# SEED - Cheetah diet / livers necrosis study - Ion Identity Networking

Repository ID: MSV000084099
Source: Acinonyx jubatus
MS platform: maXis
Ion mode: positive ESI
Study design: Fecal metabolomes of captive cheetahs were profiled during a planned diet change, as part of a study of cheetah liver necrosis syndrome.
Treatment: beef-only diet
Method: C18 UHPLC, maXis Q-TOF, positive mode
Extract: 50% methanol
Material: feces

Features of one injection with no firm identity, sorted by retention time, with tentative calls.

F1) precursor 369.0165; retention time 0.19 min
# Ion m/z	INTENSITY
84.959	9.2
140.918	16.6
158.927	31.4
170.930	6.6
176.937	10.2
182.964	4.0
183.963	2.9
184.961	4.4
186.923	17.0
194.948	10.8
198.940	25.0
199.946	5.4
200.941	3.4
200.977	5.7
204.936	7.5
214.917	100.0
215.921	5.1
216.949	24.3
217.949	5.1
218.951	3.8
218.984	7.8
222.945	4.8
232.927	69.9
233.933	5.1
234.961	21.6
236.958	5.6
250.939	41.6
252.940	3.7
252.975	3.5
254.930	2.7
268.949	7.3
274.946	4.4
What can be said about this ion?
Likely inorganic or metal-containing ion.

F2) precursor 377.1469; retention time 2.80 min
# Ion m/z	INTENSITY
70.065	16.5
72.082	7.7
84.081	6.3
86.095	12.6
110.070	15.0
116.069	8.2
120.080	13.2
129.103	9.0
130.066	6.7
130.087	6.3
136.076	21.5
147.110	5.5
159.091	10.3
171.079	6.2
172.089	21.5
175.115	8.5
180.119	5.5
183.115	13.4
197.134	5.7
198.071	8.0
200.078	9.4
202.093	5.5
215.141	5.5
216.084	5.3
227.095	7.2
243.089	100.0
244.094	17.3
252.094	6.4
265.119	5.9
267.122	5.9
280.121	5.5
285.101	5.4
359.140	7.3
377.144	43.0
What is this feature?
[M+H]+ of C17H20N4O6; best candidate, uncertain: Riboflavin, Cc1cc2nc3c(=O)[nH]c(=O)nc-3n(CC(O)C(O)C(O)CO)c2cc1C. Likely class: Pteridines and derivatives.
Peak formulas, by exact mass: 377.144 C17H21N4O6+ (precursor); 243.089 C12H11N4O2+ (loss of C5H10O4); 198.071 C4H12N3O6+ (loss of C13H9N); 172.089 C12H12O+•; 159.091 C10H11N2+; 136.076 C8H10NO+; 130.087 C6H12NO2+; 130.066 C9H8N+; 129.103 C6H13N2O+; 84.081 C5H10N+; 72.082 C4H10N+; 70.065 C4H8N+
Ranked candidates for C17H20N4O6 [M+H]+: 0.58 Riboflavin, Cc1cc2nc3c(=O)[nH]c(=O)nc-3n(CC(O)C(O)C(O)CO)c2cc1C; 0.05 Cc1ccc2c(nc3c(=O)[nH]c(=O)nc-3n2CC(O)C(O)C(O)CO)c1C; 0.37 none of these

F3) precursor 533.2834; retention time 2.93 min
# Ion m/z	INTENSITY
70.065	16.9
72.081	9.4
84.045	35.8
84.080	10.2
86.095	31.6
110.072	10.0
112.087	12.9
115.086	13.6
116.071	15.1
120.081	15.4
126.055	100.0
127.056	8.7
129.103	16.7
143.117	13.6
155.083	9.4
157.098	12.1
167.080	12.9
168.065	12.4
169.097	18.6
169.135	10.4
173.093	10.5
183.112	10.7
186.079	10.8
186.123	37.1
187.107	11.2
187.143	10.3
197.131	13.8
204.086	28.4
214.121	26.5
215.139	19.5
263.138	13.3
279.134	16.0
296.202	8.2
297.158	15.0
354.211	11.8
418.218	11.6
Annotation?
Small ions: 169.097 C8H13N2O2+, 129.103 C6H13N2O+, 126.055 C6H8NO2+, 120.081 C8H10N+, 116.071 C5H10NO2+, 115.086 C5H11N2O+, 112.087 C5H10N3+, 84.080 C5H10N+, 84.045 C4H6NO+, 72.081 C4H10N+, 70.065 C4H8N+.

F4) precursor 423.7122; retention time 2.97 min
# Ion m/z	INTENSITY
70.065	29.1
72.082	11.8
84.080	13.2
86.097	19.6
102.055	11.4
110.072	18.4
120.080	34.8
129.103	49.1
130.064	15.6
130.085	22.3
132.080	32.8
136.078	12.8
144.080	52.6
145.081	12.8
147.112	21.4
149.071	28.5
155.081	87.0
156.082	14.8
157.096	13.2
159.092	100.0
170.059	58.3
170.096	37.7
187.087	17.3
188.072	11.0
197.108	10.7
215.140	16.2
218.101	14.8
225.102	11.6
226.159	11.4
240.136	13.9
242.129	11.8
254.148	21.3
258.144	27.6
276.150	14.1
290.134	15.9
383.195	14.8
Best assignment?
Small ions: 170.096 C12H12N+, 159.092 C10H11N2+, 144.080 C10H10N+, 132.080 C9H10N+, 129.103 C6H13N2O+, 102.055 C4H8NO2+, 86.097 C5H12N+, 70.065 C4H8N+.

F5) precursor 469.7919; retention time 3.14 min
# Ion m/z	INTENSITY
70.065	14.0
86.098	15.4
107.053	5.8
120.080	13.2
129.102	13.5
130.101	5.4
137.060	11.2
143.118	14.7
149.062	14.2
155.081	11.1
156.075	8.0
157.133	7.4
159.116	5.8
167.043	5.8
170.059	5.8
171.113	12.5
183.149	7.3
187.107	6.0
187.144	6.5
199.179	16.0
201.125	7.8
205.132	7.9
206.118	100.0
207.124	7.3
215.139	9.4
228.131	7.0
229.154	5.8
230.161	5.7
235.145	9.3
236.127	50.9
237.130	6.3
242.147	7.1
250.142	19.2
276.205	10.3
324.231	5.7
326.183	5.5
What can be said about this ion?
Small ions: 171.113 C8H15N2O2+, 155.081 C7H11N2O2+, 143.118 C7H15N2O+, 137.060 C8H9O2+, 129.102 C6H13N2O+, 70.065 C4H8N+.

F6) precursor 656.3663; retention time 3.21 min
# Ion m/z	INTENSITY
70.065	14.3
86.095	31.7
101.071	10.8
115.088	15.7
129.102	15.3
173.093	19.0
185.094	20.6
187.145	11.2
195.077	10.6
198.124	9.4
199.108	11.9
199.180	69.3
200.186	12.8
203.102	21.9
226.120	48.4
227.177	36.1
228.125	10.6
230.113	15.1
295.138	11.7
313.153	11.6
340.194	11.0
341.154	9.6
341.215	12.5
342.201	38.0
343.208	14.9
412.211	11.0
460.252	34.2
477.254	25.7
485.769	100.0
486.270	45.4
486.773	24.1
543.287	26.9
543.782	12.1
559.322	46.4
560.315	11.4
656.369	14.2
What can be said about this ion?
Small ions: 129.102 C6H13N2O+, 101.071 C4H9N2O+, 70.065 C4H8N+.

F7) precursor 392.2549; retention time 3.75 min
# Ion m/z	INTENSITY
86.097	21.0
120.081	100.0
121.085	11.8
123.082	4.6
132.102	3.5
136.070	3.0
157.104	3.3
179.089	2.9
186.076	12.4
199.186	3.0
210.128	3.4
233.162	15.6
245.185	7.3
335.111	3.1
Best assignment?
[M+H]+ of C21H33N3O4; a weak lead is Phe-Leu-Ile, CCC(C)C(NC(=O)C(CC(C)C)NC(=O)C(N)Cc1ccccc1)C(=O)O or something close to it. Likely class: Polypeptides.
Peak formulas, by exact mass: 245.185 C12H25N2O3+ (loss of C9H9NO); 186.076 C8H12NO4+; 120.081 C8H10N+; 86.097 C5H12N+

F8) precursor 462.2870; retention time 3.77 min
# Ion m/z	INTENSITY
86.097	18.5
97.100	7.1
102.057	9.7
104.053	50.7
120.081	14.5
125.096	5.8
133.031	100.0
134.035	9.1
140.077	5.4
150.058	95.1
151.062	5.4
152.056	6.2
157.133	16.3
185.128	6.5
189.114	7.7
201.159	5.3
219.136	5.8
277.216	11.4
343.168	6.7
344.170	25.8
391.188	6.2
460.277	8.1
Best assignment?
Best ion formula, uncertain: C23H44NO6S+.
Peak formulas, by exact mass: 277.216 C18H29O2+ (loss of C5H15NO4S); 152.056 C4H10NO5+; 150.058 C5H12NO2S+; 133.031 C5H9O2S+; 125.096 C8H13O+; 120.081 C8H10N+; 104.053 C4H10NS+; 86.097 C5H12N+

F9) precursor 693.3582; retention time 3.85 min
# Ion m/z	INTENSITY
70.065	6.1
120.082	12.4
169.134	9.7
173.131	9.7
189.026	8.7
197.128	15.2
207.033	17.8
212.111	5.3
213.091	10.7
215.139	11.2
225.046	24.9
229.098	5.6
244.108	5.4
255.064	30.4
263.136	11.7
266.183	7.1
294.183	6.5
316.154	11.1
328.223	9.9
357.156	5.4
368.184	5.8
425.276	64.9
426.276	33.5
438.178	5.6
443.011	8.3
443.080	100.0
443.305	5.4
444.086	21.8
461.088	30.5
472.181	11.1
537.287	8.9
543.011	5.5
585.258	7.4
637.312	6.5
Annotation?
Small ions: 169.134 C9H17N2O+, 70.065 C4H8N+.

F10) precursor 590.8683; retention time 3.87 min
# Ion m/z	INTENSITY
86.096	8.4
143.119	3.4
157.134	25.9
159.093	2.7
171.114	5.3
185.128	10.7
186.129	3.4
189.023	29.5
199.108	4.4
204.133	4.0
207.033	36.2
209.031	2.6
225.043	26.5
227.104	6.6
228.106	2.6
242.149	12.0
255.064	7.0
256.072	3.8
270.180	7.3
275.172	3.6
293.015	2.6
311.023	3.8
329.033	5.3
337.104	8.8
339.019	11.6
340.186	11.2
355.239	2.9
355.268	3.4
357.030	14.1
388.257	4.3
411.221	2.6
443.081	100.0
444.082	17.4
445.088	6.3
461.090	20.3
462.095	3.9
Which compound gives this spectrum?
Small ions: 157.134 C8H17N2O+, 86.096 C5H12N+.

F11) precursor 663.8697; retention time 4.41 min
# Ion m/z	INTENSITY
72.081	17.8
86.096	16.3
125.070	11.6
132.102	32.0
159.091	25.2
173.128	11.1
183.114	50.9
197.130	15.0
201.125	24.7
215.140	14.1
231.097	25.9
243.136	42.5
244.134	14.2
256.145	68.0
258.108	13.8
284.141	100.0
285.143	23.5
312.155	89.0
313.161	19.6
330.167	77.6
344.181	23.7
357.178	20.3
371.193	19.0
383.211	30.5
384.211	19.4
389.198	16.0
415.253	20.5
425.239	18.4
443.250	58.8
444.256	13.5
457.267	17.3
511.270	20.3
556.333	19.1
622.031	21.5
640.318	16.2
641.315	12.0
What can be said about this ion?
Small ions: 159.091 C10H11N2+, 132.102 C6H14NO2+, 72.081 C4H10N+.

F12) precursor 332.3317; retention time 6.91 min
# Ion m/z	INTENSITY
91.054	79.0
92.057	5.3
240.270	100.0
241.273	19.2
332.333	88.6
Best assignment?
The ion is C23H42N+. This scan alone may not settle the call.

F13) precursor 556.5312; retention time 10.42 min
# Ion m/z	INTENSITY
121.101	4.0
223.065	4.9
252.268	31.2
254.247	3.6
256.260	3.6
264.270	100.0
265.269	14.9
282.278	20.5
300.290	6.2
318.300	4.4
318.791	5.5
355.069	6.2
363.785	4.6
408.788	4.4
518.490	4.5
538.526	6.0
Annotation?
Best ion formula, uncertain: C34H70NO4+. The call may need more than this one scan.

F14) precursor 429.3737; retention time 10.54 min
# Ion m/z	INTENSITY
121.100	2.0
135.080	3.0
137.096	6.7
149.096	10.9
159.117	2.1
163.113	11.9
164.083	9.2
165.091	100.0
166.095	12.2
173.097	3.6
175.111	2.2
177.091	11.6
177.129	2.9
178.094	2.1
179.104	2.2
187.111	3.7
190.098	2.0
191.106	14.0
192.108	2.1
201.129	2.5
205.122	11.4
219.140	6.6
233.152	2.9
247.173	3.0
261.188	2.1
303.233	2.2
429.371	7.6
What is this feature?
Likely formula C29H48O2 ([M+H]+, ion C29H49O2+). Likely class: Prenol lipids.
Peak formulas, by exact mass: 429.371 C29H49O2+ (precursor); 205.122 C13H17O2+; 191.106 C12H15O2+; 177.091 C11H13O2+; 165.091 C10H13O2+; 163.113 C11H15O+; 149.096 C10H13O+; 137.096 C9H13O+
Ranked candidates for C29H48O2 [M+H]+: 0.30 C=C(C)CCCC(C)CCCC(C)CCCC1(C)CCc2c(C)c(O)c(C)c(C)c2O1; 0.03 C=C(C)C(CCC(C)CCCC(C)C)CCC1(C)CCc2c(C)c(O)c(C)c(C)c2O1; 0.67 none of these
